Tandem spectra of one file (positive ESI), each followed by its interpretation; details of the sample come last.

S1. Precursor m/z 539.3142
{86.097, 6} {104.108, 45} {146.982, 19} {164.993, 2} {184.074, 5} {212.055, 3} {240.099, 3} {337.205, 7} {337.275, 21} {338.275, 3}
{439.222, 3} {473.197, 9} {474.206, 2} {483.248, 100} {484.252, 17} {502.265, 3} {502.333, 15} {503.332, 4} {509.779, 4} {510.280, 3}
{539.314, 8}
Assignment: Small ions: 104.108 C5H14NO+, 86.097 C5H12N+. RT = 411 s

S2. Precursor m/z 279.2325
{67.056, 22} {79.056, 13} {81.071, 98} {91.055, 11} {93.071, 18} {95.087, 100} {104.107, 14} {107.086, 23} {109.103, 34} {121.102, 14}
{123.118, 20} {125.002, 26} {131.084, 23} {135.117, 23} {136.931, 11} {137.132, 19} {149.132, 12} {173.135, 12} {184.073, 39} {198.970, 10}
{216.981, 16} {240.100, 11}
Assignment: Small ions: 135.117 C10H15+, 123.118 C9H15+, 121.102 C9H13+, 107.086 C8H11+, 91.055 C7H7+. RT = 426 s

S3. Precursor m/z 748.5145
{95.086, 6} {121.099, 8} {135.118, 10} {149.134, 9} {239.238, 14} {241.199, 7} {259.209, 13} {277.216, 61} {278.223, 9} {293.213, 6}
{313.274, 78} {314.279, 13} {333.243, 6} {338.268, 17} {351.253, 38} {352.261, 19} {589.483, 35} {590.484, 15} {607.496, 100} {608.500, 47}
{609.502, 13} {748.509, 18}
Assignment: Ion formula probably C39H75NO10P+. Likely class: Glycerophospholipids. Estimated probability 0.86. RT = 524 s.
Peaks:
95.086 = C7H11+
135.118 = C10H15+
239.238 = C16H31O+
277.216 = C18H29O2+
293.213 = C18H29O3+
313.274 = C19H37O3+
333.243 = C21H33O3+
351.253 = C21H35O4+
352.261 = C17H39NO4P+
589.483 = C37H65O5+
607.496 = C37H67O6+
748.509 = precursor

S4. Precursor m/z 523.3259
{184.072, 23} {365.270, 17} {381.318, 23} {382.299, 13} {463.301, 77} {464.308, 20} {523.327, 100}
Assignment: Ion formula C27H48NaO8+; adduct and structure open. A better scan would help confirm this. RT = 555 s

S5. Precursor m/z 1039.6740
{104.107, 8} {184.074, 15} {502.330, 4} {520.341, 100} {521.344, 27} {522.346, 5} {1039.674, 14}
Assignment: Ion formula probably C52H101N2O14P2+. Some main peaks are unassigned, so the spectrum may be mixed. RT = 410 s

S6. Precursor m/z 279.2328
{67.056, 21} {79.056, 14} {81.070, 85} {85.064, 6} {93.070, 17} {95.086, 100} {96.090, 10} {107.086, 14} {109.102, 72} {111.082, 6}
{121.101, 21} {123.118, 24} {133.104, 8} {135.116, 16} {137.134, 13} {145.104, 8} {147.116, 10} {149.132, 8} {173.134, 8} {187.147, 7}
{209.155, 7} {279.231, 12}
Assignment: Ion formula C18H31O2+; adduct and structure open. A better scan would help confirm this. Estimated probability 0.98. RT = 493 s.
Peaks:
81.070 = C6H9+
93.070 = C7H9+
95.086 = C7H11+
107.086 = C8H11+
109.102 = C8H13+
121.101 = C9H13+
123.118 = C9H15+
147.116 = C11H15+
149.132 = C11H17+
209.155 = C13H21O2+
279.231 = precursor

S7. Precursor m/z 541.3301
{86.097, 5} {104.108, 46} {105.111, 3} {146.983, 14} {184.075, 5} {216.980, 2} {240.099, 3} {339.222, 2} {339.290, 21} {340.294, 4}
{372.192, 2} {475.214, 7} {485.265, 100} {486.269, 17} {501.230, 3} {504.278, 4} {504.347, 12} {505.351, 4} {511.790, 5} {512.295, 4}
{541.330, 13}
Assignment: Small ions: 104.108 C5H14NO+, 86.097 C5H12N+. RT = 432 s

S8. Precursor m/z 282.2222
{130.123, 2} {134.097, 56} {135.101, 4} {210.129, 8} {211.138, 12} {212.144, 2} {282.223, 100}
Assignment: Tentatively N-phenyl-4-(2,4,4-trimethylpentan-2-yl)aniline, CC(C)(C)CC(C)(C)c1ccc(Nc2ccccc2)cc1 (C20H27N, [M+H]+). Estimated probability 0.58. RT = 530 s.
Peaks:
134.097 = C9H12N+
210.129 = C15H16N+
282.223 = precursor
Possible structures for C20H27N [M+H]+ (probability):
N-phenyl-4-(2,4,4-trimethylpentan-2-yl)aniline, CC(C)(C)CC(C)(C)c1ccc(Nc2ccccc2)cc1, p=58%
DBDPA, CC(C)(C)c1ccc(Nc2ccc(C(C)(C)C)cc2)cc1, p=10%
4-(2-methylheptan-2-yl)-N-phenylaniline, CCCCCC(C)(C)c1ccc(Nc2ccccc2)cc1, p=6%
something else, p=26%

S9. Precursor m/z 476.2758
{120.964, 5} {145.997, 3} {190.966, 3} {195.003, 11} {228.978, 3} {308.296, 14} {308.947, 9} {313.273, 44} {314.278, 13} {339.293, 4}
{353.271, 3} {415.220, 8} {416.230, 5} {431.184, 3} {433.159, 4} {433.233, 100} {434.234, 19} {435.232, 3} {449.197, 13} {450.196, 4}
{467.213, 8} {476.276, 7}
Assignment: A weak lead: LPE 16:0, C21H44NO7P, [M+Na]+. Estimated probability 0.58. RT = 420 s.
Peaks:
195.003 = C3H9NaO6P+
308.296 = C20H38NO+
313.273 = C19H37O3+
433.233 = C19H39NaO7P+
476.276 = precursor

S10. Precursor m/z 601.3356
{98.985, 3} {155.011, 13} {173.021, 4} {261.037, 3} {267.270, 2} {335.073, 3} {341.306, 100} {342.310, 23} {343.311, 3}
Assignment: Likely the lipid LPI 18:0 (C27H53O12P, [M+H]+). Estimated probability 0.78. RT = 447 s.
Peaks:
155.011 = C3H8O5P+
341.306 = C21H41O3+

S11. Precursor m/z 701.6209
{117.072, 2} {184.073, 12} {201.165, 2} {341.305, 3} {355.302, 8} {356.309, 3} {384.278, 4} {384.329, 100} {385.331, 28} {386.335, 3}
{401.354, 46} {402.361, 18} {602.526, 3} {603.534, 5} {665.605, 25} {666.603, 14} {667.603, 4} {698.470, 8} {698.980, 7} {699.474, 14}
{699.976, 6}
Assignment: Ion formula probably C44H81N2O4+. Estimated probability 0.67. RT = 578 s.
Peaks:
184.073 = C9H12O4+•
355.302 = C25H39O+
384.329 = C26H42NO+
401.354 = C26H45N2O+
402.361 = C23H48NO4+
Possible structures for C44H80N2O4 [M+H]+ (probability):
CCCCCCC(O)CCCCCCCCCCC(=O)NCc1cccc(CNC(=O)CCCCCCCCCCC(O)CCCCCC)c1, p=28%
CCCCCCC(O)CCCCCCCCCCC(=O)NCc1ccc(CNC(=O)CCCCCCCCCCC(O)CCCCCC)cc1, p=17%
CCCCCCCC(O)CCCCCCCCCC(=O)NCc1cccc(CNC(=O)CCCCCCCCCC(O)CCCCCCC)c1, p=3%
something else, p=52%

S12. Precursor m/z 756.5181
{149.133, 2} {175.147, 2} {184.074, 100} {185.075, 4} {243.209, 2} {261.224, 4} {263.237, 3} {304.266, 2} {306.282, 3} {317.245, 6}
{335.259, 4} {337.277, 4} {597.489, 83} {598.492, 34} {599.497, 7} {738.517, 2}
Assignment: Ion formula probably C41H75NO9P+. Estimated probability 0.65. RT = 550 s.
Peaks:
184.074 = C5H15NO4P+
335.259 = C21H35O3+

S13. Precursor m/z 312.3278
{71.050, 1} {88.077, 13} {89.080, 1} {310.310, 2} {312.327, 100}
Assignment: Ion formula C20H42NO+; adduct and structure open. A better scan would help confirm this. RT = 566 s

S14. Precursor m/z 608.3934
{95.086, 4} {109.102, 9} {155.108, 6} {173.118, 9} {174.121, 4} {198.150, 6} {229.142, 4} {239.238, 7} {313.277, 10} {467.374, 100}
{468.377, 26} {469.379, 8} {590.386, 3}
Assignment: Likely the lipid PE 25:1;O (C30H58NO9P, [M+H]+). Estimated probability 0.73. RT = 480 s.
Peaks:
109.102 = C8H13+
155.108 = C9H15O2+
173.118 = C9H17O3+
198.150 = C11H20NO2+
239.238 = C16H31O+
313.277 = C22H35N+•
467.374 = C28H51O5+

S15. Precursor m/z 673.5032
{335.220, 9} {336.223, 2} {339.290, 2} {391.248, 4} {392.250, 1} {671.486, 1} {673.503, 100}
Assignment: Likely formula C39H70O7 ([M+Na]+, ion C39H70NaO7+). Estimated probability 0.78. RT = 612 s.
Peaks:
335.220 = C18H32NaO4+
339.290 = C21H39O3+
673.503 = precursor

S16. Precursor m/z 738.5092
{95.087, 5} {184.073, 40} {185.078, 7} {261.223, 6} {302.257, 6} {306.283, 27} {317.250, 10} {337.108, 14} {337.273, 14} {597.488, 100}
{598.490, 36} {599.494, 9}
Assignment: Ion formula C41H73NO8P+; adduct and structure open. RT = 551 s

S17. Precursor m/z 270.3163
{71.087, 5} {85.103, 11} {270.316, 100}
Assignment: Ion formula C18H40N+; adduct and structure open. RT = 476 s

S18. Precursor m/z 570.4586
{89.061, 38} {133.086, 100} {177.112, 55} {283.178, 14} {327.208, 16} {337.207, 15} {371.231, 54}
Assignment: Likely formula C29H60O9 ([M+NH4]+, ion C29H64NO9+). A better scan would help confirm this. Estimated probability 0.89. RT = 489 s.
Peaks:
133.086 = C6H13O3+
177.112 = C8H17O4+
283.178 = C15H25NO4+•
Possible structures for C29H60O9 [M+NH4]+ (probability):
CCCCCCCCCCCC(C)OCCOCCOCCOCCOCCOCCOCCOCCO, p=19%
CCCCCCCCCCCCCOCCOCCOCCOCCOCCOCCOCCOCCO, p=5%
something else, p=76%

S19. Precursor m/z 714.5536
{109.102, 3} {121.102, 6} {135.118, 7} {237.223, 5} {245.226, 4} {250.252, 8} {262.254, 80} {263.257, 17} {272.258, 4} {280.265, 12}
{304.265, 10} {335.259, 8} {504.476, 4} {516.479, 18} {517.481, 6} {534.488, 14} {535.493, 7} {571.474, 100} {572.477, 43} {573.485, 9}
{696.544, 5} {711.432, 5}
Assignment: A weak lead: HexCer 34:2;O3, C40H75NO9, [M+H]+. Estimated probability 0.57. RT = 605 s.
Peaks:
121.102 = C9H13+
135.118 = C10H15+
237.223 = C16H29O+
262.254 = C18H32N+
280.265 = C18H34NO+
304.265 = C20H34NO+
335.259 = C21H35O3+
516.479 = C34H62NO2+
534.488 = C34H64NO3+
571.474 = C37H63O4+
696.544 = C40H74NO8+

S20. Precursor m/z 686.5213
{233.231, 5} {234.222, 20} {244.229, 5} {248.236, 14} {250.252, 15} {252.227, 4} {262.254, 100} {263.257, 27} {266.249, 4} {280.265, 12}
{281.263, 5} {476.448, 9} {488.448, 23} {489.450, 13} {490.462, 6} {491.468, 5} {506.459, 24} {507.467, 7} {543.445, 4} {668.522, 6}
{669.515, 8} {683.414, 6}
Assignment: A weak lead: HexCer 32:2;O3, C38H71NO9, [M+H]+. Estimated probability 0.61. RT = 565 s.
Peaks:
234.222 = C16H28N+
244.229 = C14H30NO2+
262.254 = C18H32N+
280.265 = C18H34NO+
476.448 = C31H58NO2+
488.448 = C32H58NO2+
489.450 = C36H57+
490.462 = C32H60NO2+
506.459 = C32H60NO3+

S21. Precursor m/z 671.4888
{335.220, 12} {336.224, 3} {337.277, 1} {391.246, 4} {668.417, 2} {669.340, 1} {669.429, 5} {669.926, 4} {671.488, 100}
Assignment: Ion formula probably C39H68NaO7+. RT = 590 s.
Peaks:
335.220 = C18H32NaO4+
391.246 = C21H36NaO5+
671.488 = precursor

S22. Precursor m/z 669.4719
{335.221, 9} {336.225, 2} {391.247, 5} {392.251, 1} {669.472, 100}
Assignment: Ion formula probably C39H66NaO7+. RT = 572 s.
Peaks:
335.221 = C18H32NaO4+
391.247 = C21H36NaO5+
669.472 = precursor

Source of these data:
Source given for the study: food metagenome
Mass spectrometer: maXis
Study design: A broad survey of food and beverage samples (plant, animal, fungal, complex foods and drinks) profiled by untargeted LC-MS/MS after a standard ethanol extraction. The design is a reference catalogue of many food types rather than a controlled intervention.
Setting: solid material, frozen
Food category: food_source_plant
Method: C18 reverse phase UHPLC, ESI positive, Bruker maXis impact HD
Material: Beans_dry_cooked_NS_as_to_type_and_as_to_fat_added_in_cooking
Extract: ethanol-water (19:1)
Project: GFOP - Food - Beverage - Data set 1
